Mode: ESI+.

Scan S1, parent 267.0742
moz:115.0543 | ab:12 | annotation:C9H7+
moz:131.0490 | ab:6 | annotation:C9H7O+
moz:134.0966 | ab:4
moz:142.0653 | ab:15 | annotation:C10H8N+
moz:144.9919 | ab:3
moz:151.0742 | ab:5
moz:170.0600 | ab:100 | annotation:C11H8NO+
moz:171.0629 | ab:10
moz:192.0421 | ab:4
moz:248.0596 | ab:3
Interpretation: Best ion formula, uncertain: C13H12N2NaO3+. It comes off at 3.3 min.
Candidates for C13H12N2O3 [M+Na]+, with the chance of each: 2-[3-(1H-indol-2-yl)prop-2-enoylamino]acetic acid, O=C(O)CNC(=O)C=Cc1cc2ccccc2[nH]1, p=0.15 | Indolyl-3-acryloylglycine, O=C(O)CNC(=O)C=Cc1c[nH]c2ccccc12, p=0.05 | none of these, p=0.80

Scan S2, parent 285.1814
moz:83.0583 | ab:5
moz:84.0461 | ab:26
moz:85.0297 | ab:6
moz:95.0860 | ab:3
moz:97.0654 | ab:4
moz:98.9762 | ab:3
moz:101.0708 | ab:4
moz:105.0693 | ab:4
moz:119.0845 | ab:4
moz:129.0673 | ab:9
moz:130.0499 | ab:100 | annotation:C5H8NO3+
moz:131.0518 | ab:7
moz:139.1125 | ab:12 | annotation:C9H15O+
moz:145.1005 | ab:4 | annotation:C11H13+
moz:147.0753 | ab:19
moz:156.1374 | ab:4
moz:173.0985 | ab:4
moz:191.1079 | ab:3
Interpretation: Ion formula C14H25N2O4+; adduct and structure open. Class: Carboxylic acids and derivatives. This scan alone may not settle the call. It comes off at 4.0 min.

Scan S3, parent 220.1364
moz:61.0136 | ab:14
moz:69.0730 | ab:7
moz:73.0288 | ab:8 | annotation:C3H5O2+
moz:79.0561 | ab:36
moz:81.0703 | ab:40 | annotation:C6H9+
moz:83.0493 | ab:15 | annotation:C5H7O+
moz:83.0865 | ab:85 | annotation:C6H11+
moz:91.0540 | ab:15 | annotation:C7H7+
moz:95.0869 | ab:8
moz:97.1014 | ab:85 | annotation:C7H13+
moz:107.0847 | ab:41 | annotation:C8H11+
moz:115.0579 | ab:20 | annotation:C6H11S+
moz:125.0958 | ab:100 | annotation:C8H13O+
moz:126.1003 | ab:7
moz:129.0706 | ab:8
moz:143.1058 | ab:31 | annotation:C8H15O2+
moz:203.1111 | ab:15 | annotation:C10H19O2S+
moz:215.0213 | ab:7
Interpretation: Best ion formula, uncertain: C10H22NO2S+. This spectrum alone may not be enough to confirm it. It comes off at 3.5 min.

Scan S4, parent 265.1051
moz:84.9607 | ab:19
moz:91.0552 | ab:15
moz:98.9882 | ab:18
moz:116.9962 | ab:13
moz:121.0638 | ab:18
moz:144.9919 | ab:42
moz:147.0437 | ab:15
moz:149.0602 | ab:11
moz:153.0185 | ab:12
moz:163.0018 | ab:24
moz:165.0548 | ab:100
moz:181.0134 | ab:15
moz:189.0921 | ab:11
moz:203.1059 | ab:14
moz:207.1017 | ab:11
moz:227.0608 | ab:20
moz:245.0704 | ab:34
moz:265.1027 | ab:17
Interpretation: Best ion formula, uncertain: C12H18NaO5+. This scan alone may not settle the call. It comes off at 3.5 min.

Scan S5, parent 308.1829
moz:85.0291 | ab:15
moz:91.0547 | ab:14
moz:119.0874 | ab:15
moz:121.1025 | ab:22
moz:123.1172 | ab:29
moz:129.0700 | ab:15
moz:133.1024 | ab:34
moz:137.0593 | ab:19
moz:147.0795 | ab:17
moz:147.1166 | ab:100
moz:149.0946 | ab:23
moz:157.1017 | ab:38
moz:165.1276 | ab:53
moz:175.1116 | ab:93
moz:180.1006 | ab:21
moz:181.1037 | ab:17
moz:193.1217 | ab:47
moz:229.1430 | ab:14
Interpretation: Low-mass fragments fit 165.1276 C11H17O+, 123.1172 C9H15+, 91.0547 C7H7+, 85.0291 C4H5O2+. It comes off at 3.7 min.

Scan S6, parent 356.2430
moz:85.0289 | ab:98 | annotation:C4H5O2+
moz:95.0848 | ab:13 | annotation:C7H11+
moz:107.0845 | ab:22
moz:123.0447 | ab:23 | annotation:C7H7O2+
moz:133.1011 | ab:14 | annotation:C10H13+
moz:135.1172 | ab:24 | annotation:C10H15+
moz:138.0925 | ab:18
moz:144.1002 | ab:23
moz:149.1338 | ab:23
moz:153.1275 | ab:74 | annotation:C10H17O+
moz:154.1252 | ab:13
moz:156.0117 | ab:16
moz:156.0758 | ab:25
moz:159.1154 | ab:14
moz:195.1360 | ab:16
moz:276.1600 | ab:64 | annotation:C16H22NO3+
moz:311.0804 | ab:24
moz:356.2430 | ab:100 | annotation:C19H34NO5+ (precursor)
Interpretation: C19H34NO5+; most likely C19H33NO5 as [M+H]+. No structure assigned. Class: Fatty Acyls. It comes off at 3.9 min.
Candidates for C19H33NO5 [M+H]+, with the chance of each: CCCCCC1C(=O)CCC1CC(=O)OC(CC(=O)[O-])C[N+](C)(C)C (in silico), p=0.12 | none of these, p=0.88

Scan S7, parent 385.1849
moz:107.0475 | ab:6
moz:107.0862 | ab:11 | annotation:C8H11+
moz:121.1024 | ab:10
moz:130.0625 | ab:9
moz:133.1009 | ab:100 | annotation:C10H13+
moz:134.1034 | ab:8
moz:135.0806 | ab:12 | annotation:C9H11O+
moz:137.0963 | ab:82 | annotation:C9H13O+
moz:138.0985 | ab:8
moz:147.1183 | ab:11
moz:149.0953 | ab:6 | annotation:C10H13O+
moz:149.1328 | ab:23 | annotation:C11H17+
moz:170.0575 | ab:5
moz:173.1310 | ab:7
moz:191.1430 | ab:23 | annotation:C13H19O+
moz:209.1132 | ab:17
moz:209.1515 | ab:6
moz:269.1898 | ab:7
Interpretation: C19H29O8+; most likely C19H28O8 as [M+H]+. No structure assigned. It comes off at 3.5 min.
Candidates for C19H28O8 [M+H]+, with the chance of each: CC1=CC(=O)CC(C)(C)C1C=CC(C)OC1OC(C(=O)O)C(O)C(O)C1O (in silico), p=0.13 | none of these, p=0.87

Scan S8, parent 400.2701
moz:81.0706 | ab:5 | annotation:C6H9+
moz:93.0705 | ab:8 | annotation:C7H9+
moz:95.0864 | ab:6 | annotation:C7H11+
moz:97.0653 | ab:9 | annotation:C6H9O+
moz:105.0702 | ab:10 | annotation:C8H9+
moz:119.0866 | ab:9
moz:121.1013 | ab:40 | annotation:C9H13+
moz:122.1048 | ab:6
moz:133.1010 | ab:14 | annotation:C10H13+
moz:135.1167 | ab:7 | annotation:C10H15+
moz:144.1015 | ab:13 | annotation:C7H14NO2+
moz:151.0397 | ab:10 | annotation:C8H7O3+
moz:161.1328 | ab:80 | annotation:C12H17+
moz:162.1365 | ab:12
moz:179.1430 | ab:10 | annotation:C12H19O+
moz:197.1539 | ab:21 | annotation:C12H21O2+
moz:229.0858 | ab:14
moz:400.2700 | ab:100 | annotation:C21H38NO6+ (precursor)
Interpretation: A weak lead: CAR 14:2;O2, C21H37NO6, [M+H]+. It comes off at 3.9 min.

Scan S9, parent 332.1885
moz:81.0717 | ab:14
moz:85.0290 | ab:13 | annotation:C4H5O2+
moz:93.0708 | ab:13 | annotation:C7H9+
moz:98.9762 | ab:19
moz:105.0344 | ab:22 | annotation:C7H5O+
moz:107.0851 | ab:13 | annotation:C8H11+
moz:131.0863 | ab:15 | annotation:C10H11+
moz:135.0815 | ab:12 | annotation:C9H11O+
moz:149.0601 | ab:100 | annotation:C9H9O2+
moz:149.1329 | ab:24 | annotation:C11H17+
moz:159.1160 | ab:12 | annotation:C12H15+
moz:173.1320 | ab:32 | annotation:C13H17+
moz:191.1433 | ab:23 | annotation:C13H19O+
moz:201.0540 | ab:21
moz:201.1280 | ab:14 | annotation:C14H17O+
moz:219.1376 | ab:29 | annotation:C14H19O2+
moz:237.1496 | ab:13 | annotation:C14H21O3+
moz:330.2270 | ab:15
Interpretation: Best ion formula, uncertain: C16H30NO4S+. This scan alone may not settle the call. It comes off at 4.1 min.

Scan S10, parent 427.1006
moz:141.0192 | ab:9 | annotation:C6H5O4+
moz:145.1015 | ab:25 | annotation:C11H13+
moz:151.0394 | ab:18 | annotation:C8H7O3+
moz:159.1146 | ab:8
moz:161.1313 | ab:8
moz:199.0198 | ab:23
moz:217.1210 | ab:10
moz:225.1085 | ab:8
moz:229.0858 | ab:31 | annotation:C14H13O3+
moz:249.1491 | ab:12
moz:251.0674 | ab:100 | annotation:C14H12NaO3+
moz:251.1236 | ab:22
moz:252.0714 | ab:14
moz:253.1432 | ab:14
moz:303.0562 | ab:17
moz:321.0657 | ab:32
moz:425.2277 | ab:8
moz:427.0966 | ab:17 | annotation:C20H20NaO9+ (precursor)
Interpretation: Best ion formula, uncertain: C20H20NaO9+. It comes off at 3.9 min.

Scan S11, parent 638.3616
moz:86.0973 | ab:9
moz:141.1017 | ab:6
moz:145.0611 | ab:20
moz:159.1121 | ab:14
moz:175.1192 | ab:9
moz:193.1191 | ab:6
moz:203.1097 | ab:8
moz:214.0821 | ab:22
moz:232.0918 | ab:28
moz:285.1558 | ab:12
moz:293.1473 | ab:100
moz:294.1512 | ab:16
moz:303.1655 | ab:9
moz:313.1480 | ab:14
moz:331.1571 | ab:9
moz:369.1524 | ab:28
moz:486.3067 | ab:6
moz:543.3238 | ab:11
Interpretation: Low-mass fragments fit 86.0973 C5H12N+. It comes off at 3.5 min.

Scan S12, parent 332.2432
moz:85.0298 | ab:14
moz:105.0337 | ab:25 | annotation:C7H5O+
moz:105.0699 | ab:3
moz:133.1033 | ab:4
moz:135.1155 | ab:3
moz:144.1021 | ab:4
moz:145.0490 | ab:4
moz:149.0593 | ab:100 | annotation:C9H9O2+
moz:150.0620 | ab:7
moz:214.9172 | ab:4
moz:232.9231 | ab:3
moz:245.1058 | ab:3
moz:250.9391 | ab:7
moz:332.2451 | ab:8 | annotation:C17H34NO5+ (precursor)
Interpretation: Ion formula C17H34NO5+; adduct and structure open. This scan alone may not settle the call. It comes off at 4.2 min.

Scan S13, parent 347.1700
moz:81.0714 | ab:6
moz:85.0284 | ab:12 | annotation:C4H5O2+
moz:93.0702 | ab:27 | annotation:C7H9+
moz:95.0871 | ab:16
moz:107.0858 | ab:66 | annotation:C8H11+
moz:108.0875 | ab:6
moz:109.1007 | ab:6 | annotation:C8H13+
moz:113.0226 | ab:8 | annotation:C5H5O3+
moz:135.1172 | ab:100 | annotation:C10H15+
moz:136.1198 | ab:6
moz:141.0182 | ab:54 | annotation:C6H5O4+
moz:142.0235 | ab:5
moz:153.1276 | ab:66 | annotation:C10H17O+
moz:159.0288 | ab:9 | annotation:C6H7O5+
moz:209.0489 | ab:5
moz:227.0590 | ab:19
moz:245.0699 | ab:57
moz:263.0790 | ab:48
Interpretation: C16H27O8+; most likely C16H26O8 as [M+H]+. No structure assigned. It comes off at 3.5 min.

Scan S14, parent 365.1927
moz:81.0693 | ab:4 | annotation:C6H9+
moz:84.0814 | ab:75 | annotation:C5H10N+
moz:95.0863 | ab:23 | annotation:C7H11+
moz:123.0801 | ab:100 | annotation:C8H11O+
moz:124.0839 | ab:9
moz:129.1014 | ab:4 | annotation:C6H13N2O+
moz:130.0866 | ab:48 | annotation:C6H12NO2+
moz:147.1128 | ab:27 | annotation:C6H15N2O2+
moz:171.0832 | ab:48 | annotation:C9H15OS+
moz:172.0872 | ab:5
moz:180.1042 | ab:4
moz:206.1541 | ab:10 | annotation:C13H20NO+
moz:219.0885 | ab:40 | annotation:C10H19OS2+
moz:254.1566 | ab:38 | annotation:C14H24NOS+
moz:255.1632 | ab:4
moz:269.1906 | ab:7
moz:317.1901 | ab:26 | annotation:C15H29N2O3S+
moz:365.1942 | ab:15 | annotation:C16H33N2O3S2+ (precursor)
Interpretation: C16H33N2O3S2+; most likely C16H32N2O3S2 as [M+H]+. No structure assigned. Class: Carboxylic acids and derivatives. It comes off at 3.8 min.
Candidates for C16H32N2O3S2 [M+H]+, with the chance of each: CSCCC(CCCCC(=O)NCCCCC(N)C(=O)O)SC (in silico), p=0.18 | none of these, p=0.82

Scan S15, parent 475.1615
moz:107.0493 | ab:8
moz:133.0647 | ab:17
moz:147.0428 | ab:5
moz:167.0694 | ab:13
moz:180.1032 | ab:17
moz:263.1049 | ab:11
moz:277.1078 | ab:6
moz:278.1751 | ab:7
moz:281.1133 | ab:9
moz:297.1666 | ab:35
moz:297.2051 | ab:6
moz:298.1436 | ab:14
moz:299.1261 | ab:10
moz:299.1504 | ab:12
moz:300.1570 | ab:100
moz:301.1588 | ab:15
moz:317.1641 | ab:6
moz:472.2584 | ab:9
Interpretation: Best ion formula, uncertain: C24H27O10+. This scan alone may not settle the call. It comes off at 3.8 min.

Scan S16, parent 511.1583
moz:98.0219 | ab:8 | annotation:C2H5NNaO2+
moz:170.0599 | ab:60 | annotation:C11H8NO+
moz:171.0629 | ab:9
moz:192.0414 | ab:24
moz:210.0508 | ab:4 | annotation:C8H8N3O4+
moz:265.1059 | ab:4
moz:267.0742 | ab:100 | annotation:C13H12N2NaO3+
moz:267.1198 | ab:11
moz:268.0764 | ab:14
moz:319.0606 | ab:3
moz:337.1055 | ab:6
moz:509.2564 | ab:3
Interpretation: Best ion formula, uncertain: C26H24N4NaO6+. It comes off at 3.4 min.

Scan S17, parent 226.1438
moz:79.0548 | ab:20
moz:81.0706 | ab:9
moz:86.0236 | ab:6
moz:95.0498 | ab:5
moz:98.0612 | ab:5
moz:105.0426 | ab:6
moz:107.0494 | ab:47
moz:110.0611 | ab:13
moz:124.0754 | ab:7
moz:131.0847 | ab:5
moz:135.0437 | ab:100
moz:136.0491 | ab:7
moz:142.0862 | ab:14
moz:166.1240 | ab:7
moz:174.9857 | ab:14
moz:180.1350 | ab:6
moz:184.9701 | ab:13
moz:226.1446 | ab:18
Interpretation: Ion formula C12H20NO3+; adduct and structure open. Some main peaks are unassigned, so the spectrum may be mixed. It comes off at 3.7 min.

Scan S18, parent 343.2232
moz:85.0296 | ab:65
moz:93.0702 | ab:7 | annotation:C7H9+
moz:103.0386 | ab:7 | annotation:C4H7O3+
moz:105.0359 | ab:7
moz:107.0854 | ab:12 | annotation:C8H11+
moz:112.1124 | ab:11 | annotation:C7H14N+
moz:123.1183 | ab:7
moz:135.1168 | ab:21 | annotation:C10H15+
moz:140.1070 | ab:12 | annotation:C8H14NO+
moz:141.0206 | ab:6
moz:144.1023 | ab:23 | annotation:C7H14NO2+
moz:147.1176 | ab:7 | annotation:C11H15+
moz:153.1259 | ab:15
moz:163.1114 | ab:7 | annotation:C11H15O+
moz:200.1297 | ab:9
moz:284.1509 | ab:8 | annotation:C14H22NO5+
moz:301.0963 | ab:8
moz:343.2231 | ab:100 | annotation:C17H31N2O5+ (precursor)
Interpretation: C17H31N2O5+; most likely C17H30N2O5 as [M+H]+. No structure assigned. It comes off at 3.6 min.

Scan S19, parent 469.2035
moz:165.0912 | ab:16 | annotation:C10H13O2+
moz:278.1761 | ab:3
moz:291.1588 | ab:9 | annotation:C17H23O4+
moz:293.1724 | ab:100 | annotation:C15H26NaO4+
moz:294.1755 | ab:17
moz:295.1837 | ab:4
moz:469.2036 | ab:3 | annotation:C21H34NaO10+ (precursor)
Interpretation: Best ion formula, uncertain: C21H34NaO10+. It comes off at 3.9 min.

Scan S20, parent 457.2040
moz:149.0206 | ab:3
moz:279.1601 | ab:4
moz:279.1924 | ab:5 | annotation:C15H28NaO3+
moz:281.1725 | ab:100 | annotation:C14H26NaO4+
moz:282.1759 | ab:15
moz:318.1071 | ab:4
moz:457.2057 | ab:13 | annotation:C20H34NaO10+ (precursor)
Interpretation: C20H34NaO10+; most likely C20H34O10 as [M+Na]+. No structure assigned. Another ion of the same compound would help confirm this. It comes off at 4.0 min.

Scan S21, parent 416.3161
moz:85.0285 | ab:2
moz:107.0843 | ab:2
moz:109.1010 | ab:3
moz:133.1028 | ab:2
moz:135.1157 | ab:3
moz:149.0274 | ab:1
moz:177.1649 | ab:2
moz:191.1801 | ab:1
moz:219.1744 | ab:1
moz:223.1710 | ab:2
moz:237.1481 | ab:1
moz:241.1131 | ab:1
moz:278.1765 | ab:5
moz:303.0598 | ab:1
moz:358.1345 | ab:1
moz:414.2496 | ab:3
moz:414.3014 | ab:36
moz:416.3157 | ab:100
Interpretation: Best ion formula, uncertain: C26H42NO3+. It comes off at 4.0 min.

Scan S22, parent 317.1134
moz:105.0335 | ab:12 | annotation:C7H5O+
moz:115.0556 | ab:10
moz:130.0652 | ab:3
moz:141.0098 | ab:5
moz:142.0634 | ab:6
moz:149.0595 | ab:37 | annotation:C9H9O2+
moz:150.0658 | ab:4
moz:170.0594 | ab:100 | annotation:C11H8NO+
moz:171.0605 | ab:9
moz:206.0481 | ab:5
moz:224.0559 | ab:4 | annotation:C10H10NO5+
Interpretation: Best ion formula, uncertain: C16H17N2O5+. It comes off at 3.5 min.

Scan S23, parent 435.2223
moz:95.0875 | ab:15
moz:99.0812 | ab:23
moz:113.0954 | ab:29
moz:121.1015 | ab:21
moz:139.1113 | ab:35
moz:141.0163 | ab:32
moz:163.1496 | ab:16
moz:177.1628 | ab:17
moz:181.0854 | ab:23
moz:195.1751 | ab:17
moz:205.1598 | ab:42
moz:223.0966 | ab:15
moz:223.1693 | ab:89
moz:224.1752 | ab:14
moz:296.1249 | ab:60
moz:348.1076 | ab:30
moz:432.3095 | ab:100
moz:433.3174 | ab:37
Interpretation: Best ion formula, uncertain: C20H35O10+. It comes off at 4.0 min.

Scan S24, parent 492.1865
moz:107.0496 | ab:49 | annotation:C7H7O+
moz:133.0649 | ab:100 | annotation:C9H9O+
moz:134.0679 | ab:8
moz:141.0181 | ab:6 | annotation:C6H5O4+
moz:145.0645 | ab:13 | annotation:C10H9O+
moz:149.0595 | ab:11 | annotation:C9H9O2+
moz:159.0811 | ab:8 | annotation:C11H11O+
moz:253.1223 | ab:10 | annotation:C17H17O2+
moz:263.1064 | ab:44 | annotation:C18H15O2+
moz:264.1093 | ab:10
moz:281.1172 | ab:81 | annotation:C18H17O3+
moz:282.1206 | ab:18
moz:299.1281 | ab:64 | annotation:C18H19O4+
moz:300.1309 | ab:14
moz:313.1328 | ab:15
moz:321.1101 | ab:7
moz:331.1427 | ab:20 | annotation:C18H21NO5+•
moz:332.1457 | ab:7
Interpretation: Tentatively Enterolactone 3''-glucuronide, O=C1OCC(Cc2cccc(OC3OC(C(=O)O)C(O)C(O)C3O)c2)C1Cc1cccc(O)c1 or a related isomer (C24H26O10, [M+NH4]+). Class: Lignan glycosides. It comes off at 3.8 min.
Candidates for C24H26O10 [M+NH4]+, with the chance of each: Enterolactone 3''-glucuronide, O=C1OCC(Cc2cccc(OC3OC(C(=O)O)C(O)C(O)C3O)c2)C1Cc1cccc(O)c1, p=0.26 | Enterolactone 3'-glucuronide, O=C1OCC(Cc2cccc(O)c2)C1Cc1cccc(OC2OC(C(=O)O)C(O)C(O)C2O)c1, p=0.24 | none of these, p=0.50

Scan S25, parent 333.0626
moz:67.0561 | ab:13
moz:81.0715 | ab:7
moz:85.0291 | ab:17 | annotation:C4H5O2+
moz:98.9752 | ab:9 | annotation:H3O4S+
moz:105.0338 | ab:23 | annotation:C7H5O+
moz:109.1012 | ab:100 | annotation:C8H13+
moz:110.1047 | ab:40
moz:127.1116 | ab:22
moz:128.1158 | ab:11
moz:144.1026 | ab:15
moz:145.1042 | ab:8
moz:149.0595 | ab:77 | annotation:C9H9O2+
moz:150.0629 | ab:11
moz:250.9378 | ab:9
moz:253.1968 | ab:6
moz:330.2278 | ab:15
moz:331.2287 | ab:29
moz:333.0631 | ab:86 | annotation:C12H14N4NaO4S+ (precursor)
Interpretation: Tentatively Sulfadimethoxine, COc1cc(NS(=O)(=O)c2ccc(N)cc2)nc(OC)n1 (C12H14N4O4S, [M+Na]+). Class: Benzene and substituted derivatives. Another ion of the same compound would help confirm this. It comes off at 3.8 min.

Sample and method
Species: Homo sapiens
Mass spectrometer: impact
Clinical group: non-type 1 diabetes
Material: Urine
Method: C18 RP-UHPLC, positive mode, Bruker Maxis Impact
Title: SEED - Disease-associated microbial species, for disease diagnosis and preventionof Type I diabetes
